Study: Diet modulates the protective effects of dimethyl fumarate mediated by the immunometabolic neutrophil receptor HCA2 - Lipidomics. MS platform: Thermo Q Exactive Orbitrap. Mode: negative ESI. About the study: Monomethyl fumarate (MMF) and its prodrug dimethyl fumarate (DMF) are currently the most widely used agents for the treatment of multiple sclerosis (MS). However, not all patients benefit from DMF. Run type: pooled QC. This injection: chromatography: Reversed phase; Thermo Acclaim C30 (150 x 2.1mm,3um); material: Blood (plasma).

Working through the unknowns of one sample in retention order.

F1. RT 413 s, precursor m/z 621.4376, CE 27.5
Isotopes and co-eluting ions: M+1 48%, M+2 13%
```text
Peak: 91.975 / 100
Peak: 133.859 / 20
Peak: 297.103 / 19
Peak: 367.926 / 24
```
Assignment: Tentatively Daucosterol, CCC(CCC(C)C1CCC2C3CC=C4CC(OC5OC(CO)C(O)C(O)C5O)CCC4(C)C3CCC12C)C(C)C or a related isomer (C35H60O6, [M+HCOO]-). This scan alone may not settle the call.
Possible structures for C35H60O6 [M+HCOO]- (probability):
- Daucosterol, CCC(CCC(C)C1CCC2C3CC=C4CC(OC5OC(CO)C(O)C(O)C5O)CCC4(C)C3CCC12C)C(C)C: 0.53
- not listed: 0.47

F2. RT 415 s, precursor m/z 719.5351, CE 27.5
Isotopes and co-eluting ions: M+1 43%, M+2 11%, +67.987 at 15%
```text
Peak: 78.959 / 11 [O3P-]
Peak: 91.976 / 1
Peak: 168.044 / 44 [C4H11NO4P-]
Peak: 659.514 / 100 [C36H72N2O6P-]
```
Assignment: Likely the lipid SM 32:1;O2 (C37H75N2O6P, [M+HCOO]-).

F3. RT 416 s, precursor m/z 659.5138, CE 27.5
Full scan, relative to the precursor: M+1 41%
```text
Peak: 78.959 / 26 [O3P-]
Peak: 91.972 / 3
Peak: 91.977 / 3
Peak: 168.044 / 86 [C4H11NO4P-]
Peak: 194.890 / 1
Peak: 473.207 / 2
Peak: 659.514 / 100 [C36H72N2O6P- (precursor)]
```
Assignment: C36H72N2O6P-; most likely C36H73N2O6P as [M-H]-. No structure assigned.

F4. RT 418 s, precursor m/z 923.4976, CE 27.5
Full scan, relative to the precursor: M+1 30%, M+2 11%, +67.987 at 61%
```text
Peak: 88.050 / 7
Peak: 91.974 / 35
Peak: 112.987 / 100 [C2H2NaO4-]
Peak: 159.078 / 8
Peak: 180.975 / 8
Peak: 518.997 / 9
Peak: 849.549 / 10
Peak: 883.858 / 9
```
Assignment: A weak lead: PI 36:5, C45H77O13P, [M-H+HCOONa]-. This ion alone may not settle the call.

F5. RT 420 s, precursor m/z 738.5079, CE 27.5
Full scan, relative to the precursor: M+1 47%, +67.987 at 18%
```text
Peak: 59.090 / 6
Peak: 61.893 / 6
Peak: 69.910 / 6
Peak: 91.977 / 24
Peak: 152.997 / 16 [C3H6O5P-]
Peak: 161.112 / 7
Peak: 253.217 / 7 [C16H29O2-]
Peak: 255.727 / 7
Peak: 277.218 / 11 [C18H29O2-]
Peak: 303.233 / 100 [C20H31O2-]
Peak: 354.924 / 7
Peak: 420.050 / 9
Peak: 738.517 / 16 [C41H73NO8P- (precursor)]
```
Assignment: A weak lead: PE 36:4, C41H74NO8P, [M-H]-.

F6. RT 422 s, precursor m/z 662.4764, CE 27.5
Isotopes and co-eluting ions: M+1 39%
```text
Peak: 78.981 / 4
Peak: 91.972 / 9
Peak: 91.977 / 8
Peak: 105.942 / 4
Peak: 168.045 / 7 [C4H11NO4P-]
Peak: 199.171 / 100 [C12H23O2-]
Peak: 227.202 / 88 [C14H27O2-]
Peak: 255.233 / 61 [C16H31O2-]
Peak: 287.307 / 4
Peak: 336.727 / 5
Peak: 376.365 / 5
Peak: 479.485 / 4 [C32H63O2-]
Peak: 521.154 / 4
Peak: 646.126 / 5
```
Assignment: Tentatively CCCCCCCCCCCCCCC(=O)OCC(COP(=O)(O)OCCCN)OC(=O)CCCCCCCCCCCCC or a related isomer (C35H70NO8P, [M-H]-).

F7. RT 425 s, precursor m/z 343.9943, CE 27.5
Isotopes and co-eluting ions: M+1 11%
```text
Peak: 103.921 / 35
Peak: 109.004 / 16
Peak: 256.016 / 60 [C12H6ClF3N-]
Peak: 288.280 / 20
Peak: 300.006 / 100 [C13H6ClF3NO2-]
Peak: 343.995 / 66 [C14H6ClF3NO4- (precursor)]
```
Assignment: Best ion formula, uncertain: C14H6ClF3NO4-.
Possible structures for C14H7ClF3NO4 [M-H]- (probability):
- C=C(C#CC1(C(F)(F)F)OC(=O)Nc2ccc(Cl)cc21)C(=O)O (in silico): 0.14
- not listed: 0.86

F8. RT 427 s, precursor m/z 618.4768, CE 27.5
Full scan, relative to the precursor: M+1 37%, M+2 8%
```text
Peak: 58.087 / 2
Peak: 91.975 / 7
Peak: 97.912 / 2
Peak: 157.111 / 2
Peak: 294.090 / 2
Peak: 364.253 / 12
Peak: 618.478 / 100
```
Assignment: Ranked ion formulas (unconfirmed): C34H68NO6S- 0.43.
